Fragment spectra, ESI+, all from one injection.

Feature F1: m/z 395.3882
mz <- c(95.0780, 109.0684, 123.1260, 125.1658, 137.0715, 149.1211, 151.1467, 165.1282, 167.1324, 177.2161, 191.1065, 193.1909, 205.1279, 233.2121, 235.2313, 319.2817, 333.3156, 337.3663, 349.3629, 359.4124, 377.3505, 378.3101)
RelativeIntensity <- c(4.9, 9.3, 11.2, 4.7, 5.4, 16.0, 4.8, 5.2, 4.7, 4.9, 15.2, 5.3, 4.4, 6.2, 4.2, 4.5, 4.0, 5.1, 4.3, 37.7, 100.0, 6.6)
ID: Ion formula C26H51O2+; adduct and structure open. This scan alone may not settle the call. Much of the strong signal is not assigned to this ion. Eluted at 2643 s.

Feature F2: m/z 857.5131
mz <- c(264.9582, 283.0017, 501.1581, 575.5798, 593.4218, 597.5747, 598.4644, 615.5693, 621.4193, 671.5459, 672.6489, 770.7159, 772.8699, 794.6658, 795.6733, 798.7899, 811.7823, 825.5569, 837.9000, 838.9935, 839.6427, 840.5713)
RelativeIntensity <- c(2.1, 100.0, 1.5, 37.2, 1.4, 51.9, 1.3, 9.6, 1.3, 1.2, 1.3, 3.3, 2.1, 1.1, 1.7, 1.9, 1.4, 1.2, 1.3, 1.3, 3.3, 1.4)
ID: Tentative composition C43H79NaO13P+. This scan alone may not settle the call. Eluted at 2666 s.

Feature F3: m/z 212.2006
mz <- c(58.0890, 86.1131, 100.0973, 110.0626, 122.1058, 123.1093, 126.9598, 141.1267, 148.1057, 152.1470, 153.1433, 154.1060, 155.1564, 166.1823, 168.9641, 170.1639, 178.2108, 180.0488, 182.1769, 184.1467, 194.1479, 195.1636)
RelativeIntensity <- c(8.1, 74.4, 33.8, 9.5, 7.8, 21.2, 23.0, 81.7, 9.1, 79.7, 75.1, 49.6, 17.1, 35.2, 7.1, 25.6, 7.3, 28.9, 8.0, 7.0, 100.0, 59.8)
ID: Tentative composition C13H26NO+. Much of the strong signal is not assigned to this ion. Eluted at 2633 s.

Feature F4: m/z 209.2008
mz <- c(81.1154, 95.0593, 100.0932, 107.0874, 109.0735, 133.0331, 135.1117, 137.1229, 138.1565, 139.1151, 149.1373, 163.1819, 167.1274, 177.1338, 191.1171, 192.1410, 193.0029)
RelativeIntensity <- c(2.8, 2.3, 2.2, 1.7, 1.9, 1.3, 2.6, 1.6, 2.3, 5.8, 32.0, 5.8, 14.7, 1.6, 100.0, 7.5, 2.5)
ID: Ion formula C13H25N2+; adduct and structure open. This scan alone may not settle the call. Much of the strong signal is not assigned to this ion. Eluted at 2629 s.

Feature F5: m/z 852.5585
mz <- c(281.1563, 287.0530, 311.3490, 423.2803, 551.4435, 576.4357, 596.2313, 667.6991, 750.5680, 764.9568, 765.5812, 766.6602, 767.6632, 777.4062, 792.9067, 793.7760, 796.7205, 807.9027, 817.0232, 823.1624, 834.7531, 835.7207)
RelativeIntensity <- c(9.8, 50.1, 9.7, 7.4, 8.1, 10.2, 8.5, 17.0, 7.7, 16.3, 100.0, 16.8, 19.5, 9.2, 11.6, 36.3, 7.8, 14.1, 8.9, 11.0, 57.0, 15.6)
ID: Tentative composition C43H83NO13P+. Another ion of the same compound would help confirm this. Much of the strong signal is not assigned to this ion. Eluted at 2659 s.

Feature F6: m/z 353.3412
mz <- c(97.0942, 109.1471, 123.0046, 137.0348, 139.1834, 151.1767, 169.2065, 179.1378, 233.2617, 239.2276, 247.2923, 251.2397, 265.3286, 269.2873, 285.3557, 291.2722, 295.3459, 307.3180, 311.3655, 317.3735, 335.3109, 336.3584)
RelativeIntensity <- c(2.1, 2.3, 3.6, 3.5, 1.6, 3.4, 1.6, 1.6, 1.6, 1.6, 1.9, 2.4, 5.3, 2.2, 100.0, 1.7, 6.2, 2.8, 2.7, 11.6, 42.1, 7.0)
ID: Ion formula C23H45O2+; adduct and structure open. This scan alone may not settle the call. Much of the strong signal is not assigned to this ion. Eluted at 2614 s.

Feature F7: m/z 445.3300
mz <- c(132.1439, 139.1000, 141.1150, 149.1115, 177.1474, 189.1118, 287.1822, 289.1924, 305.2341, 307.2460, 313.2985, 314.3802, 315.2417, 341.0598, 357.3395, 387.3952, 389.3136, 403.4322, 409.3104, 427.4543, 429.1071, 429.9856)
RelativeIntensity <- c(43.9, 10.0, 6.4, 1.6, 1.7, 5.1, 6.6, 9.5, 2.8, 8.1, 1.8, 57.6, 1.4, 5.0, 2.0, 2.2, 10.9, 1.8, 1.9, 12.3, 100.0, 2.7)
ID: Reads as siloxane background ion. This scan alone may not settle the call. Confidence 0.92. Eluted at 2640 s.

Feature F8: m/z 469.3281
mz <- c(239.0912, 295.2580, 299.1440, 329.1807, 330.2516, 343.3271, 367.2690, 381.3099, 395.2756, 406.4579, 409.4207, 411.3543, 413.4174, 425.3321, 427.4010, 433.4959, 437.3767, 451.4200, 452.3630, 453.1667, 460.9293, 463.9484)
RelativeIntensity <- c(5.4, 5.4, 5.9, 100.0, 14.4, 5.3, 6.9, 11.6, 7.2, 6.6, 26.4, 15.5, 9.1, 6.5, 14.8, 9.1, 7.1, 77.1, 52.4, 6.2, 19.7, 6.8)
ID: Tentative composition C28H46NaO4+. Another ion of the same compound would help confirm this. Eluted at 2634 s.

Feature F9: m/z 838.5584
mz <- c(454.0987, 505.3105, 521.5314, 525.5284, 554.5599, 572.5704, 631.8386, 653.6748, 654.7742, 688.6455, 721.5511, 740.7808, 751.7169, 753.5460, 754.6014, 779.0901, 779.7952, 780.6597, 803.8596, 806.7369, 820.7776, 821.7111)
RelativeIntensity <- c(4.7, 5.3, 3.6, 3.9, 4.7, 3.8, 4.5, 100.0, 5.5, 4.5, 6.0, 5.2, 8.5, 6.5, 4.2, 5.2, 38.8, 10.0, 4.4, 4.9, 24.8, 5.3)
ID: Tentative composition C46H81NO10P+. Much of the strong signal is not assigned to this ion. Eluted at 2597 s.

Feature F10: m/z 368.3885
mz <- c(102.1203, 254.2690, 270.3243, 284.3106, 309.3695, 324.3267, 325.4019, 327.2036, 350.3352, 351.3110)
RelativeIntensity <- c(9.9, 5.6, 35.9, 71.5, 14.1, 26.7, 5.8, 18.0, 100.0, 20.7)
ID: Tentative composition C24H50NO+. Eluted at 2627 s.

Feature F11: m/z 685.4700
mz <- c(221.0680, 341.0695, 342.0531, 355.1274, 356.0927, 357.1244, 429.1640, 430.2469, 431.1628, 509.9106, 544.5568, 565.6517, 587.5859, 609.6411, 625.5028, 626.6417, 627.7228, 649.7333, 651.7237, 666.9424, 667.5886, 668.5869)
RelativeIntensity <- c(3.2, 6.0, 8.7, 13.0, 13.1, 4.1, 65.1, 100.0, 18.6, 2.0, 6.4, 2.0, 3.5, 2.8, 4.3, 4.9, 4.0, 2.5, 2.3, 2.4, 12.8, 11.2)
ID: Reads as siloxane background ion. This scan alone may not settle the call. Confidence 0.93. Eluted at 2616 s.

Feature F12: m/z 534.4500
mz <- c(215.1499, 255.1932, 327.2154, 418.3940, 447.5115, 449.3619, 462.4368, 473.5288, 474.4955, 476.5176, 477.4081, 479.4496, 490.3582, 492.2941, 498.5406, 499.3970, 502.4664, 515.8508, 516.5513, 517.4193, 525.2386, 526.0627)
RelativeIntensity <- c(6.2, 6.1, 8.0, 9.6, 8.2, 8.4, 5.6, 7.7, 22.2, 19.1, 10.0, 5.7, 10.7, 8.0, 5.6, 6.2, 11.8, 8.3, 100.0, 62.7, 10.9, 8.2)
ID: Tentative composition C33H60NO4+. This scan alone may not settle the call. Eluted at 2641 s.

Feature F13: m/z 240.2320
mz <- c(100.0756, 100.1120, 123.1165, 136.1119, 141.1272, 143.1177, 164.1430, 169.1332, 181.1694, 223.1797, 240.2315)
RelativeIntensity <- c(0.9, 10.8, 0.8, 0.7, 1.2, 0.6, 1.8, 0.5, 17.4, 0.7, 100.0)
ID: Tentative composition C15H30NO+. Eluted at 2661 s.

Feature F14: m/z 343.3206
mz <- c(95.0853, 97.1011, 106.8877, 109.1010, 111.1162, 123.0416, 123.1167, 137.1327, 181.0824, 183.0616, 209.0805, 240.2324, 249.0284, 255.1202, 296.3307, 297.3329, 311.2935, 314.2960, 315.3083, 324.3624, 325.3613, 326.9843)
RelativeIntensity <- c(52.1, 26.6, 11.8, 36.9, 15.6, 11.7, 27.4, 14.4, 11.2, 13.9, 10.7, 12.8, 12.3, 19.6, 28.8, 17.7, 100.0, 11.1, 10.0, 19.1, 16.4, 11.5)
label <- c("C7H11+", "C7H13+", NA, "C8H13+", "C8H15+", NA, "C9H15+", "C10H17+", NA, NA, NA, NA, NA, NA, NA, NA, "C20H39O2+ (CH4O lost)", NA, NA, NA, NA, NA)
ID: Tentatively 2-methoxyethyl octadecanoate, CCCCCCCCCCCCCCCCCC(=O)OCCOC or a related isomer (C21H42O3, [M+H]+). Confidence 0.51. Eluted at 2607 s.
Possible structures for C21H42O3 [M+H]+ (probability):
2-methoxyethyl octadecanoate, CCCCCCCCCCCCCCCCCC(=O)OCCOC, p=0.32
Propylene glycol monostearate, CCCCCCCCCCCCCCCCCC(=O)OCC(C)O, p=0.05
none of these, p=0.63

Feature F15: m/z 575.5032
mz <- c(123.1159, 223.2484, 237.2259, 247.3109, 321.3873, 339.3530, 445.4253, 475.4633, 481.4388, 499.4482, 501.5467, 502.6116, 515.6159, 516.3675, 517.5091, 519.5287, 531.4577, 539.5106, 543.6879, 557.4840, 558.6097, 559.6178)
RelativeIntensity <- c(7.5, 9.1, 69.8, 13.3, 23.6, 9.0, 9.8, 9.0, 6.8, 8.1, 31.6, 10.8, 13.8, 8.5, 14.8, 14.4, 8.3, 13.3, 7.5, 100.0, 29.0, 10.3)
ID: Tentative composition C37H67O4+. Eluted at 2653 s.

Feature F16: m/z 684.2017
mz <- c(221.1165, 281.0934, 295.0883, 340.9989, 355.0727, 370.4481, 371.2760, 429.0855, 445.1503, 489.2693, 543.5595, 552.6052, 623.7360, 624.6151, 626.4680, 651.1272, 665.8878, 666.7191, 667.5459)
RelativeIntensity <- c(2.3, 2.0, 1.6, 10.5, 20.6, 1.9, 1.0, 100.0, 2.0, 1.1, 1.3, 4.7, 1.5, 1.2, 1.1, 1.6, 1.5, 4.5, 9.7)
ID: Reads as siloxane background ion. This scan alone may not settle the call. Confidence 0.93. Eluted at 2664 s.

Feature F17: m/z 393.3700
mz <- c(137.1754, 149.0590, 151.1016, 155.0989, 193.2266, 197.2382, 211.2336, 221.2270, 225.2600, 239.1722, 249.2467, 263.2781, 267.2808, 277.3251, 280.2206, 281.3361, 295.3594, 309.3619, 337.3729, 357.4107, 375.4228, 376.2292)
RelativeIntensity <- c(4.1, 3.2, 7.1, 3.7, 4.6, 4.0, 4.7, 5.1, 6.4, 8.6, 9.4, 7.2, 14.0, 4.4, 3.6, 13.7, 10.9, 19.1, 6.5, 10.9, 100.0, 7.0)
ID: Tentative composition C26H49O2+. This scan alone may not settle the call. Much of the strong signal is not assigned to this ion. Eluted at 2625 s.

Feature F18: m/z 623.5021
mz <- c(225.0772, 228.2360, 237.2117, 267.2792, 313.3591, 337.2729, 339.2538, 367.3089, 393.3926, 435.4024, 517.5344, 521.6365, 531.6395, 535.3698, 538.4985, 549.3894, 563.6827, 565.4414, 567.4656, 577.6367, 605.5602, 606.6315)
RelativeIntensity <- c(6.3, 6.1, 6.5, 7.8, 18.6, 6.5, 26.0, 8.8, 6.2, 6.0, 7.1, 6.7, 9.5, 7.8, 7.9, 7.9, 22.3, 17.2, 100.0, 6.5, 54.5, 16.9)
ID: Ion formula C41H67O4+; adduct and structure open. This scan alone may not settle the call. Much of the strong signal is not assigned to this ion. Eluted at 2667 s.

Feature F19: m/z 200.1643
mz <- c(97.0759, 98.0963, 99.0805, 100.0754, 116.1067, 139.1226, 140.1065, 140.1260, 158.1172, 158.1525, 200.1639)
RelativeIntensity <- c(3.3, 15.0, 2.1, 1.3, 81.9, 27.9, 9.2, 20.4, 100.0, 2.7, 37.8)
label <- c(NA, "C6H12N+", NA, NA, "C6H14NO+ (C5H8O lost)", NA, "C8H14NO+ (C3H8O lost)", NA, "C8H16NO2+ (C3H6 lost)", NA, "C11H22NO2+ precursor")
ID: C11H22NO2+; most likely C11H21NO2 as [M+H]+. No structure assigned. Confidence 0.74. Eluted at 2629 s.

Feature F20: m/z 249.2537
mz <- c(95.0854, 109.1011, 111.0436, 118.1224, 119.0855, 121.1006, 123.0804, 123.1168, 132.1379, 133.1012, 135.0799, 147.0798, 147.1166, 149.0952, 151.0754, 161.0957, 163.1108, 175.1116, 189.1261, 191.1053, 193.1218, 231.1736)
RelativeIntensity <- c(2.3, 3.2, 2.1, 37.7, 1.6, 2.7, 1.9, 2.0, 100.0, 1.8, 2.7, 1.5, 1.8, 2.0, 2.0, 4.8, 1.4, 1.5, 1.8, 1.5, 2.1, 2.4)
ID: Fragments with one fitting formula: 132.1379 C7H18NO+, 118.1224 C6H16NO+. Eluted at 2606 s.

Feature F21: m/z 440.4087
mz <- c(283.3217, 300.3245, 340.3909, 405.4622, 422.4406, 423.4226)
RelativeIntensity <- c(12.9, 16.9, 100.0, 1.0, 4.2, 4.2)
label <- c(NA, "C19H42NO+", "C23H50N+", NA, NA, NA)
ID: C27H54NO3+; most likely C27H53NO3 as [M+H]+. No structure assigned. This scan alone may not settle the call. Confidence 0.91. Eluted at 2621 s.
Possible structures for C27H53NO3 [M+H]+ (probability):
CCCCCCCCCCCCCCCC(=O)OCCN1C(C)(C)CC(O)CC1(C)C (in silico), p=0.18
none of these, p=0.82

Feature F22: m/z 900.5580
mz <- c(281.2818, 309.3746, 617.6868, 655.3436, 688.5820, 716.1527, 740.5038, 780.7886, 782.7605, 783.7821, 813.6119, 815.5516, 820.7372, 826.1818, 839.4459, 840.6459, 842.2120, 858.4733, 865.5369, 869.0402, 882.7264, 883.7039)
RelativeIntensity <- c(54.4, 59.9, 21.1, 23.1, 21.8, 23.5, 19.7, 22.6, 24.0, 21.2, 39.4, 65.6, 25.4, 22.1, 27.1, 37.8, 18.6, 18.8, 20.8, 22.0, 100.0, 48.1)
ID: Tentative composition C47H83NO13P+. Another ion of the same compound would help confirm this. Much of the strong signal is not assigned to this ion. Eluted at 2639 s.

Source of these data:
Organism: Homo sapiens
Acquired on: LTQ Orbitrap Velos
Run details: method: lipidomics LC-MS/MS, HSST3 column, positive mode; treatment: icMERS-CoV infection; time: 0 h; material: primary lung fibroblasts
Data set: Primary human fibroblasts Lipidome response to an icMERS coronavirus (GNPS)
